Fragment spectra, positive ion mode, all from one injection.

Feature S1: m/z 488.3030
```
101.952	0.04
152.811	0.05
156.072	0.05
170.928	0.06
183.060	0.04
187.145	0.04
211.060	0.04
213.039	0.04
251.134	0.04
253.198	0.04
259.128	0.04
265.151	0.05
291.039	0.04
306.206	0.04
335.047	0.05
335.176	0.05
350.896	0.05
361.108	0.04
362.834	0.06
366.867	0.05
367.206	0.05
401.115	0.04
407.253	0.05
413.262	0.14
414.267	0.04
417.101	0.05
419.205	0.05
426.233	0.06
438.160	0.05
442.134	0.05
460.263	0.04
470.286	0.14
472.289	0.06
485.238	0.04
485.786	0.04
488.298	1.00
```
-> Ion formula probably C26H43NNaO6+. A better scan would help confirm this. Elutes at 3.0 min.

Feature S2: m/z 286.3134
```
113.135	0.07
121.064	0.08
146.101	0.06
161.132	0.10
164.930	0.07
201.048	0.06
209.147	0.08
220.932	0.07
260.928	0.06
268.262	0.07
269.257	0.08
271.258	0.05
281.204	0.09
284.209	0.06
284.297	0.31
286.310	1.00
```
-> Ion formula probably C18H40NO+. A better scan would help confirm this. Elutes at 9.2 min.

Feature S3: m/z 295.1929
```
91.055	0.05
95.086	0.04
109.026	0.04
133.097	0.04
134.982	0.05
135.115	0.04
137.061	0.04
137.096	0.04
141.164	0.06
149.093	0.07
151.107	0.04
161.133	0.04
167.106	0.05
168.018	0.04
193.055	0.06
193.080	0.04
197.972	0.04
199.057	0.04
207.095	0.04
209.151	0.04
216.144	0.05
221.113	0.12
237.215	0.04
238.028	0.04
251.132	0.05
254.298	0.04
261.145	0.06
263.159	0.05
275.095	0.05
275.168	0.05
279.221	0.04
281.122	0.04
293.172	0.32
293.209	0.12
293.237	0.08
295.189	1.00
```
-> Ion formula probably C17H27O4+. A better scan would help confirm this. Elutes at 4.1 min.

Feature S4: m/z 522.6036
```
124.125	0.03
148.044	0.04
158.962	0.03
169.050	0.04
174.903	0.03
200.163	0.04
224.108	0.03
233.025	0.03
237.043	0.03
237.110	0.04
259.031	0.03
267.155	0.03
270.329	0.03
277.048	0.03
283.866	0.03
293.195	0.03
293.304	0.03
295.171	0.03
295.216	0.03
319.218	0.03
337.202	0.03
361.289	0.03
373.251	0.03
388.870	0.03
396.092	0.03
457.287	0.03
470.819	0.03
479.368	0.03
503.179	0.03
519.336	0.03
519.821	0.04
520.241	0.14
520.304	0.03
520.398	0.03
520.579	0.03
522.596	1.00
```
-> Ion formula probably C36H76N+. A better scan would help confirm this. Elutes at 8.9 min.

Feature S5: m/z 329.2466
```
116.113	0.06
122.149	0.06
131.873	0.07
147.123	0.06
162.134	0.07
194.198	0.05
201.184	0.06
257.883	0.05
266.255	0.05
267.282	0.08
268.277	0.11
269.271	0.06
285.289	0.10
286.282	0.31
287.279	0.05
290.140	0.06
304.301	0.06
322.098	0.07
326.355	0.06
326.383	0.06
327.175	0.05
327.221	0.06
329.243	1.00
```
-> The ion is C20H34NaO2+. This ion alone may not settle the call. Elutes at 9.7 min.

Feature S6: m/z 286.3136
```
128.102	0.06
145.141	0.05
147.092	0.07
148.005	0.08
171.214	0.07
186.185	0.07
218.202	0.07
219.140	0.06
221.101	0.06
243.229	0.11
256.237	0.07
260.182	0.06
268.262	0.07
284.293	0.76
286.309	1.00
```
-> Ion formula probably C18H40NO+. A better scan would help confirm this. Elutes at 8.4 min.

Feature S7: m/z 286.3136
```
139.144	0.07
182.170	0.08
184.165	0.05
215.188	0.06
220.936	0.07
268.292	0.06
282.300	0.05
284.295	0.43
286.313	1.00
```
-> Ion formula probably C18H40NO+. A better scan would help confirm this. Elutes at 9.0 min.

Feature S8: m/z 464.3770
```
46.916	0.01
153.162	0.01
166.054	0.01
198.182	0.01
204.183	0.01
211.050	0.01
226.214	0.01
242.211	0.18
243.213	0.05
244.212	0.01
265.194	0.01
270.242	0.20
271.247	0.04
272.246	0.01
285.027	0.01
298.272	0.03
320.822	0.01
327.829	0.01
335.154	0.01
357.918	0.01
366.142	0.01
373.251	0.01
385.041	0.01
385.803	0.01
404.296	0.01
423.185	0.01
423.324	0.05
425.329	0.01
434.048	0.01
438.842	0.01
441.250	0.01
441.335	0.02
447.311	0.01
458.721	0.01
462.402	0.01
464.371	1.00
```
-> C26H51NNaO4+; most likely C26H51NO4 as [M+Na]+. No structure assigned. This ion alone may not settle the call. Estimated probability 0.83. Elutes at 9.5 min.
Fragment ions: 464.371 C26H51NNaO4+ (precursor); 298.272 C18H36NO2+; 270.242 C16H32NO2+; 242.211 C14H28NO2+; 226.214 C14H28NO+; 153.162 C11H21+

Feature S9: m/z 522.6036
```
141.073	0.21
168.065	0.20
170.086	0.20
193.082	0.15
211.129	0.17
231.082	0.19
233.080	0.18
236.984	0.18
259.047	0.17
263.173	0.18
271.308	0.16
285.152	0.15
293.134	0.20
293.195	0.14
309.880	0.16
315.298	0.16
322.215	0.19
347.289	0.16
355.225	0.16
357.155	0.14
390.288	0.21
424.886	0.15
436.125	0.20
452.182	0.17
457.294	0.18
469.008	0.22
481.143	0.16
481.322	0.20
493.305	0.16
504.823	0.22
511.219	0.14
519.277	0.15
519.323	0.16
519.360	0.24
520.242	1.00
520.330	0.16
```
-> Ion formula probably C36H76N+. A better scan would help confirm this. Elutes at 8.4 min.

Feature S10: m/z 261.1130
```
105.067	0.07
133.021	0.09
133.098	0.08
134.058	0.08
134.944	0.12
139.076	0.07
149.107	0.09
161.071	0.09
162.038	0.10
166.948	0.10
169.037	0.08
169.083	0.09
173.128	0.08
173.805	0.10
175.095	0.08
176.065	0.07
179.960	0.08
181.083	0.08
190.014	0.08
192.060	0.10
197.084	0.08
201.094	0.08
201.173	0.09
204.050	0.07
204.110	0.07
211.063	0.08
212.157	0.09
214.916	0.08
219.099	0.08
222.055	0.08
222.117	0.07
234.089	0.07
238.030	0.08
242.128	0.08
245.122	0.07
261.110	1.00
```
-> Ion formula probably C13H18NaO4+. This ion alone may not settle the call. Elutes at 3.1 min.

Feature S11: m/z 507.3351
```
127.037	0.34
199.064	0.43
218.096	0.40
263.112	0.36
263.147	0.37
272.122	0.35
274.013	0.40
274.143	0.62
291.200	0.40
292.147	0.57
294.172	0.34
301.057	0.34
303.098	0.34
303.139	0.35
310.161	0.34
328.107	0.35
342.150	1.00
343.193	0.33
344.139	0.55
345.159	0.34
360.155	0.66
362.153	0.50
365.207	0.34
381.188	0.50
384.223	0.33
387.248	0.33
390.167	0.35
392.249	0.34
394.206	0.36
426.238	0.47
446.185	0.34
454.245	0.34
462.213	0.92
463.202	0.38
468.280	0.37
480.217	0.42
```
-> Ion formula probably C29H47O7+. A better scan would help confirm this. Elutes at 6.3 min.

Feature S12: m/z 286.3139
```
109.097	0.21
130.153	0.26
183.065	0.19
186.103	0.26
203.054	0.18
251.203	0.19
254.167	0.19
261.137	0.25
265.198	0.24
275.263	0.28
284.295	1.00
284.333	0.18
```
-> The ion is C18H40NO+. A better scan would help confirm this. Elutes at 8.7 min.

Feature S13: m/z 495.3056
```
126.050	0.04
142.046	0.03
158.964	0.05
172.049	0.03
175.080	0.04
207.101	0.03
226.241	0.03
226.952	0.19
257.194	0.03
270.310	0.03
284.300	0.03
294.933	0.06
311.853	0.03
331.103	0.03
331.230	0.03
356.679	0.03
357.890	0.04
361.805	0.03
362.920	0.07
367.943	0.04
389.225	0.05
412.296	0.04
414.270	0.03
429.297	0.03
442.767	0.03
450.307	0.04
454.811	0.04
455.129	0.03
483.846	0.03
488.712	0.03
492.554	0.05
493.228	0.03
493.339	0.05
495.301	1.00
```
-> Ion formula probably C29H45NaO3P+. This ion alone may not settle the call. Elutes at 10.0 min.

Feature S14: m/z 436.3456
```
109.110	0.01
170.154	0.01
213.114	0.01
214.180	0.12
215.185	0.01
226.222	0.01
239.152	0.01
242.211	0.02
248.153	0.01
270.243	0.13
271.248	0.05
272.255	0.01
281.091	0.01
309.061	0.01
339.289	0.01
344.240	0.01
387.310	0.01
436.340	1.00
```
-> Ion formula probably C26H46NO4+. A better scan would help confirm this. Estimated probability 0.63. Elutes at 8.6 min.
Fragment ions: 436.340 C26H46NO4+ (precursor); 339.289 C21H39O3+ (C5H7NO lost); 270.243 C16H32NO2+; 242.211 C14H28NO2+; 214.180 C12H24NO2+; 170.154 C10H20NO+

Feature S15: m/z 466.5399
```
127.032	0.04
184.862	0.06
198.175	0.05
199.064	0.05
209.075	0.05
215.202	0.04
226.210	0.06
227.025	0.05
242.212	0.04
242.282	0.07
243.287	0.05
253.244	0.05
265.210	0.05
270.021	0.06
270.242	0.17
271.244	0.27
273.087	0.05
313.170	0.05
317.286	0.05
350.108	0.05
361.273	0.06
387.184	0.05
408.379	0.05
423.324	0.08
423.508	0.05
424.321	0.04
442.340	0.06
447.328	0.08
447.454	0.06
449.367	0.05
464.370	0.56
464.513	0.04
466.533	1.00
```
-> Ion formula probably C32H68N+. A better scan would help confirm this. Elutes at 9.5 min.

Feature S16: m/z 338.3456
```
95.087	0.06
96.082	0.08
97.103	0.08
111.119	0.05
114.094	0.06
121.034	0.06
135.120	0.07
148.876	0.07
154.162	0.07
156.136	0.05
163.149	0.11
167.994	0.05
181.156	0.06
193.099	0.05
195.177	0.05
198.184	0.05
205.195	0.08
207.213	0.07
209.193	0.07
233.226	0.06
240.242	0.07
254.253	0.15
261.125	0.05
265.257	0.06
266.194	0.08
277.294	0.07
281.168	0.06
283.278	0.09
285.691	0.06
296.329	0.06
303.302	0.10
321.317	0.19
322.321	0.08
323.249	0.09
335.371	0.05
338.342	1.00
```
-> The ion is C22H44NO+. A better scan would help confirm this. Elutes at 10.0 min.

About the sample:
Species: Cyanobacteria
Acquired on: maXis
Preparation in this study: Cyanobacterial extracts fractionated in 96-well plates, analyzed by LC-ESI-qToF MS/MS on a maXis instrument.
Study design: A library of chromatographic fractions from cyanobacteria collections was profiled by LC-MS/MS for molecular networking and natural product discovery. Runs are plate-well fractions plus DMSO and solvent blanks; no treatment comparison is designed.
Method: LC-ESI-qToF MS/MS, maXis
Title: Cyanobacteria
